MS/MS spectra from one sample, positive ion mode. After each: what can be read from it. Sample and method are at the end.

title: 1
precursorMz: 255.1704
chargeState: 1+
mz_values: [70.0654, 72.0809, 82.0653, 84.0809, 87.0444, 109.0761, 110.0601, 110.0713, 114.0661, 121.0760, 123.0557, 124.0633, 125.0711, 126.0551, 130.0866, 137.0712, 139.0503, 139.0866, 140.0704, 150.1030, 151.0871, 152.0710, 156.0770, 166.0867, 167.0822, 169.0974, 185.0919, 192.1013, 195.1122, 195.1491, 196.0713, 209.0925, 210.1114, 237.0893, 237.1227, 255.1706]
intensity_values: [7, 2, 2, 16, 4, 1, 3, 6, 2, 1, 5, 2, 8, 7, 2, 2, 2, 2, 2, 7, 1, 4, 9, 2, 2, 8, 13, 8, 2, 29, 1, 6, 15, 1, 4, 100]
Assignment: Tentative composition C13H23N2O3+. The call may need more than this one scan. It comes off at 0.5 min.
Fragment ions: 70.0654 C4H8N+ | 72.0809 C4H10N+ | 82.0653 C5H8N+ | 84.0809 C5H10N+ | 87.0444 C4H7O2+ | 109.0761 C6H9N2+ | 110.0601 C6H8NO+ | 121.0760 C7H9N2+ | 123.0557 C6H7N2O+ | 125.0711 C6H9N2O+ | 126.0551 C6H8NO2+ | 130.0866 C6H12NO2+ | 137.0712 C7H9N2O+ | 139.0503 C6H7N2O2+ | 139.0866 C7H11N2O+ | 140.0704 C7H10NO2+ | 151.0871 C8H11N2O+ | 152.0710 C8H10NO2+ | 166.0867 C9H12NO2+ (C4H11NO lost) | 167.0822 C8H11N2O2+ (C5H12O lost) | 169.0974 C8H13N2O2+ (C5H10O lost) | 185.0919 C8H13N2O3+ (C5H10 lost) | 192.1013 C11H14NO2+ (C2H9NO lost) | 195.1122 C10H15N2O2+ (C3H8O lost) | 195.1491 C11H19N2O+ (C2H4O2 lost) | 255.1706 C13H23N2O3+ (precursor)

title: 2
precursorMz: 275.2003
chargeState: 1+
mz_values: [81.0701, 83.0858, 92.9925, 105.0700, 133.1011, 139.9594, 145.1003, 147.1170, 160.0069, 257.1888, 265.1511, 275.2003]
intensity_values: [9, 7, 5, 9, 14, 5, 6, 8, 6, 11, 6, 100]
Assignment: C18H27O2+; most likely C18H26O2 as [M+H]+. No structure assigned. It comes off at 6.8 min.
Fragment ions: 81.0701 C6H9+ | 83.0858 C6H11+ | 105.0700 C8H9+ | 133.1011 C10H13+ | 147.1170 C11H15+ | 275.2003 C18H27O2+ (precursor)
Chance of each structure for C18H26O2 [M+H]+: Nandrolone, CC12CCC3C4CCC(=O)C=C4CCC3C1CCC2O: 0.47 | none of these: 0.53

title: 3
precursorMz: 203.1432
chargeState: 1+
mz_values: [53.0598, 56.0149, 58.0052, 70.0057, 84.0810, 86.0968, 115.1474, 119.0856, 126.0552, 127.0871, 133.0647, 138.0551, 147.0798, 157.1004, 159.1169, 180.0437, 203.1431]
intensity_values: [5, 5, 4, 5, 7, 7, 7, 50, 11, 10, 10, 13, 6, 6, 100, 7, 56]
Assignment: The ion is C14H19O+. A better scan would help confirm this. It comes off at 2.4 min.
Fragment ions: 119.0856 C9H11+ (C5H8O lost) | 133.0647 C9H9O+ (C5H10 lost) | 147.0798 C10H11O+ (C4H8 lost) | 157.1004 C12H13+ (C2H6O lost) | 159.1169 C12H15+ (C2H4O lost) | 203.1431 C14H19O+ (precursor)

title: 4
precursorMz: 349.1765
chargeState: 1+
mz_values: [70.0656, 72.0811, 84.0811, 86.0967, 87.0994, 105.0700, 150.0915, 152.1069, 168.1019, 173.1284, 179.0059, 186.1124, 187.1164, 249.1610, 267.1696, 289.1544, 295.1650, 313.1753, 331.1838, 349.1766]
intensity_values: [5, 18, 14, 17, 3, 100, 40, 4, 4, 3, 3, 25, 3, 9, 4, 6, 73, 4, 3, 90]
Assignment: By mass alone: 150.0915 C9H12NO+, 105.0700 C8H9+, 86.0967 C5H12N+, 84.0811 C5H10N+, 72.0811 C4H10N+, 70.0656 C4H8N+. Commonly read as 86.0967 (leucine or isoleucine immonium), though other structures fit. Formula candidates: C18H25N2O5+ 0.44. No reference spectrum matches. It comes off at 0.6 min.

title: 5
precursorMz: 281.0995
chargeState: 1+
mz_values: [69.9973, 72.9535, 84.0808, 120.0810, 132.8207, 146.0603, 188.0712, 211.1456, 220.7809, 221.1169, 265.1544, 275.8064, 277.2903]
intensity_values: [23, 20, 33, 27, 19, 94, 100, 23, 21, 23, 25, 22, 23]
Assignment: By mass alone: 120.0810 C8H10N+, 84.0808 C5H10N+. Commonly read as 120.0810 (phenylalanine immonium), 84.0808 (lysine or pipecolate immonium), though other structures fit. Formula: undetermined. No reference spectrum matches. It comes off at 2.3 min.

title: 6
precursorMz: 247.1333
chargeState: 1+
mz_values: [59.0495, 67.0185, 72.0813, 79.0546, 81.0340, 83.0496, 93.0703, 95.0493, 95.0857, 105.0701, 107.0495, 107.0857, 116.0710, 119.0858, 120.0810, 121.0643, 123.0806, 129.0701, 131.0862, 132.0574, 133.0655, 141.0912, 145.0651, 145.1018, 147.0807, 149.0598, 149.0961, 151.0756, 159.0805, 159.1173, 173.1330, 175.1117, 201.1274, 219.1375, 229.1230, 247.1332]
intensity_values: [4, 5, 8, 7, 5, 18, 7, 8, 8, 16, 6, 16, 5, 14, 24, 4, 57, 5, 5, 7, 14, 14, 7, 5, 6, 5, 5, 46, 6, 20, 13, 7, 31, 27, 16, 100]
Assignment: Neutral losses: H2O to 229.1230, CO to 219.1375, CH2O2 to 201.1274, C2H2O3 to 173.1330. By mass alone: 173.1330 C13H17+, 159.1173 C12H15+, 149.0961 C10H13O+, 145.1018 C11H13+, 141.0912 C8H13O2+, 131.0862 C10H11+, 129.0701 C10H9+, 123.0806 C8H11O+, 119.0858 C9H11+, 107.0857 C8H11+, 107.0495 C7H7O+, 105.0701 C8H9+, 95.0857 C7H11+, 95.0493 C6H7O+, 93.0703 C7H9+, 83.0496 C5H7O+, 81.0340 C5H5O+, 79.0546 C6H7+, 72.0813 C4H10N+, 67.0185 C4H3O+, 59.0495 C3H7O+. Formula: undetermined. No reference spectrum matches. It comes off at 3.4 min.

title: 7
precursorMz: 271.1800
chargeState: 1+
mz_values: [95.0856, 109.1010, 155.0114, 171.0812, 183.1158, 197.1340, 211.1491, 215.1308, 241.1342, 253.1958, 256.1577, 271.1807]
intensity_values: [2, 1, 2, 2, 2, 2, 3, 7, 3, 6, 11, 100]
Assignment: By mass alone: 109.1010 C8H13+, 95.0856 C7H11+. Formula: undetermined. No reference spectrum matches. It comes off at 4.0 min.

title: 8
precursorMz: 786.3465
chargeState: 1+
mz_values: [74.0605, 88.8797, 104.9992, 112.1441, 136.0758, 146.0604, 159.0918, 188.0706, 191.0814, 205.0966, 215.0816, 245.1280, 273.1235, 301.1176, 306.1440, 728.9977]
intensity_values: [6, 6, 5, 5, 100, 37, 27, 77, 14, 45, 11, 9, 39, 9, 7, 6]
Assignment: By mass alone: 159.0918 C10H11N2+, 136.0758 C8H10NO+, 74.0605 C3H8NO+. Commonly read as 159.0918 (tryptophan immonium), 136.0758 (tyrosine immonium), though other structures fit. Formula: undetermined. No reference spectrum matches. It comes off at 3.2 min.

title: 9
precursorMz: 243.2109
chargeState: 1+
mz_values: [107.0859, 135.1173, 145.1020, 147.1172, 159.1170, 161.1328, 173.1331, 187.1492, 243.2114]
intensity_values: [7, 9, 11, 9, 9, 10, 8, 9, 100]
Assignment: The ion is C18H27+. A better scan would help confirm this. It comes off at 6.4 min.
Fragment ions: 107.0859 C8H11+ | 135.1173 C10H15+ | 145.1020 C11H13+ (C7H14 lost) | 147.1172 C11H15+ (C7H12 lost) | 159.1170 C12H15+ (C6H12 lost) | 161.1328 C12H17+ (C6H10 lost) | 173.1331 C13H17+ (C5H10 lost) | 187.1492 C14H19+ (C4H8 lost) | 243.2114 C18H27+ (precursor)

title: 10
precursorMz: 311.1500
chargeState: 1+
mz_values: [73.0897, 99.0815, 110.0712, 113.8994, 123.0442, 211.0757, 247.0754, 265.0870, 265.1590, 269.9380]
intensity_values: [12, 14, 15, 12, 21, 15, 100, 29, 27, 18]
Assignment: By mass alone: 123.0442 C7H7O2+, 110.0712 C5H8N3+. Formula: undetermined. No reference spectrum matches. It comes off at 2.9 min.

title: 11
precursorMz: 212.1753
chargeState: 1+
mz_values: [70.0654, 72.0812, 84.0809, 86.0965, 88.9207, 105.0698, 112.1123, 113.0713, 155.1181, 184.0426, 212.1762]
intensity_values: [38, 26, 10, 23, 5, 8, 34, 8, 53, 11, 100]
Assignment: C11H22N3O+; most likely C11H21N3O as [M+H]+. No structure assigned. It comes off at 2.5 min.
Fragment ions: 70.0654 C4H8N+ | 72.0812 C4H10N+ | 84.0809 C5H10N+ | 86.0965 C5H12N+ | 105.0698 C8H9+ | 112.1123 C7H14N+ | 113.0713 C5H9N2O+ (C6H13N lost) | 155.1181 C8H15N2O+ (C3H7N lost) | 212.1762 C11H22N3O+ (precursor)

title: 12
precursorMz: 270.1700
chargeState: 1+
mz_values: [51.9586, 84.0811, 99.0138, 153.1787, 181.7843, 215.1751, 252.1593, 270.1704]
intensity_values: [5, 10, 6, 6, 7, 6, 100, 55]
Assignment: Tentative composition C14H24NO4+. It comes off at 3.1 min.
Fragment ions: 84.0811 C5H10N+ | 252.1593 C14H22NO3+ (H2O lost) | 270.1704 C14H24NO4+ (precursor)

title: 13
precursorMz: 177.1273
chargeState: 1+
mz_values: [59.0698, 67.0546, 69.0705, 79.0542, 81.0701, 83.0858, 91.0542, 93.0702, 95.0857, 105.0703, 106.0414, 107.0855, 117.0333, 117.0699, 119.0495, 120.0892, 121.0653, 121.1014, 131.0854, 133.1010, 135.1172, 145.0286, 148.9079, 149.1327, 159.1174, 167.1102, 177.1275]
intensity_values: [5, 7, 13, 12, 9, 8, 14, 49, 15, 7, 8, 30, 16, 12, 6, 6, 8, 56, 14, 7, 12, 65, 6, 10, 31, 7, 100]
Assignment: The ion is C12H17O+. It comes off at 4.6 min.
Fragment ions: 67.0546 C5H7+ | 69.0705 C5H9+ | 79.0542 C6H7+ (C6H10O lost) | 81.0701 C6H9+ (C6H8O lost) | 83.0858 C6H11+ (C6H6O lost) | 91.0542 C7H7+ (C5H10O lost) | 93.0702 C7H9+ (C5H8O lost) | 95.0857 C7H11+ (C5H6O lost) | 105.0703 C8H9+ (C4H8O lost) | 106.0414 C7H6O+• | 107.0855 C8H11+ (C4H6O lost) | 117.0699 C9H9+ (C3H8O lost) | 119.0495 C8H7O+ (C4H10 lost) | 121.0653 C8H9O+ (C4H8 lost) | 121.1014 C9H13+ (C3H4O lost) | 131.0854 C10H11+ (C2H6O lost) | 133.1010 C10H13+ (C2H4O lost) | 135.1172 C10H15+ (C2H2O lost) | 149.1327 C11H17+ (CO lost) | 159.1174 C12H15+ (H2O lost) | 177.1275 C12H17O+ (precursor)

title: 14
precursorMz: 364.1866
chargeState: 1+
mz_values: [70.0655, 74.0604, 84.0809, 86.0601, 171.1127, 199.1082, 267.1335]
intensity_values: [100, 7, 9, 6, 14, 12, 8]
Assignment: Likely Pro-Thr-Phe, CC(O)C(NC(=O)C1CCCN1)C(=O)NC(Cc1ccccc1)C(=O)O or a close isomer (C18H25N3O5, [M+H]+). It comes off at 2.2 min.
Fragment ions: 70.0655 C4H8N+ | 74.0604 C3H8NO+ | 84.0809 C5H10N+ | 86.0601 C4H8NO+ | 171.1127 C8H15N2O2+ | 199.1082 C9H15N2O3+ | 267.1335 C13H19N2O4+ (C5H7NO lost)
Chance of each structure for C18H25N3O5 [M+H]+: Pro-Thr-Phe, CC(O)C(NC(=O)C1CCCN1)C(=O)NC(Cc1ccccc1)C(=O)O: 0.71 | none of these: 0.29

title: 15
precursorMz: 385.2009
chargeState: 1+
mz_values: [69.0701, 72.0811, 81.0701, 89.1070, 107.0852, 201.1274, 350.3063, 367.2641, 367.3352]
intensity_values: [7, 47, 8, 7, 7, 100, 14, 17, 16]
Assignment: By mass alone: 107.0852 C8H11+, 89.1070 C4H13N2+, 81.0701 C6H9+, 72.0811 C4H10N+, 69.0701 C5H9+. Formula: undetermined. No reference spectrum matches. It comes off at 4.5 min.

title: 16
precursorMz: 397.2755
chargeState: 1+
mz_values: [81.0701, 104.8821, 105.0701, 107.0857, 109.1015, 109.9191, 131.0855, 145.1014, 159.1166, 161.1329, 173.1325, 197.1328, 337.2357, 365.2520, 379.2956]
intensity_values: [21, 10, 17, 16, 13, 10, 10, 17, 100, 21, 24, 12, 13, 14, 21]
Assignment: By mass alone: 173.1325 C13H17+, 161.1329 C12H17+, 159.1166 C12H15+, 145.1014 C11H13+, 131.0855 C10H11+, 109.1015 C8H13+, 107.0857 C8H11+, 105.0701 C8H9+, 81.0701 C6H9+. Formula candidates: C23H41O3S+ 0.26. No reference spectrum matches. It comes off at 4.8 min.

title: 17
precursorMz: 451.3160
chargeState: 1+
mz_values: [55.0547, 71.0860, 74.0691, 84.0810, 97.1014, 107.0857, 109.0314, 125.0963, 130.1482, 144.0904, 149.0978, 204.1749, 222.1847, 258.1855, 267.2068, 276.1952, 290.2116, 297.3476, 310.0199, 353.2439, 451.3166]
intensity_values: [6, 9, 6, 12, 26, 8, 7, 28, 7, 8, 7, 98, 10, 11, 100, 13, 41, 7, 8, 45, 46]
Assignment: C25H43N2O5+; most likely C25H42N2O5 as [M+H]+. No structure assigned. It comes off at 5.5 min.
Fragment ions: 55.0547 C4H7+ | 71.0860 C5H11+ | 84.0810 C5H10N+ | 97.1014 C7H13+ | 107.0857 C8H11+ | 125.0963 C8H13O+ | 204.1749 C14H22N+ | 222.1847 C14H24NO+ | 258.1855 C17H24NO+ | 267.2068 C15H27N2O2+ | 276.1952 C17H26NO2+ | 290.2116 C18H28NO2+ | 353.2439 C19H33N2O4+ (C6H10O lost) | 451.3166 C25H43N2O5+ (precursor)

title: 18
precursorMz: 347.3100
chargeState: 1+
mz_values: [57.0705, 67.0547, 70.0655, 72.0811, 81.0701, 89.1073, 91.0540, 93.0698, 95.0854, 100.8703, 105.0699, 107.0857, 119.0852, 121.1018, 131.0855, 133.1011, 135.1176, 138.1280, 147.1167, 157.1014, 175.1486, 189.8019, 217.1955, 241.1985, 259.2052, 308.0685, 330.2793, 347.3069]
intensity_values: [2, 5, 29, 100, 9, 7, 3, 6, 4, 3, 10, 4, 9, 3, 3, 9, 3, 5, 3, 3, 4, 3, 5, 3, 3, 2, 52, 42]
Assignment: By mass alone: 133.1011 C10H13+, 119.0852 C9H11+, 105.0699 C8H9+, 93.0698 C7H9+, 89.1073 C4H13N2+, 81.0701 C6H9+, 72.0811 C4H10N+, 70.0655 C4H8N+. Commonly read as 70.0655 (proline immonium), though other structures fit. Formula: undetermined. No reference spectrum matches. It comes off at 4.9 min.

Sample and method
Organism: Mus musculus
Acquired on: Q Exactive
Study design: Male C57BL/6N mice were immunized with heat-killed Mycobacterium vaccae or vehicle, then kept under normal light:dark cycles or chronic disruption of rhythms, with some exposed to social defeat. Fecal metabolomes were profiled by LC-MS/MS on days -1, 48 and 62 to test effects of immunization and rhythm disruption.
Latitude and longitude as deposited: 40.10 N, 107.25 W
Setting: normal light:dark cycle
Time: day 62
Strain: C57BL/6N
Treatment: vehicle (borate-buffered saline)
Social defeat: SD
Material: feces
Method: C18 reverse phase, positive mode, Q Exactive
Data set: ONR Primary - Stool
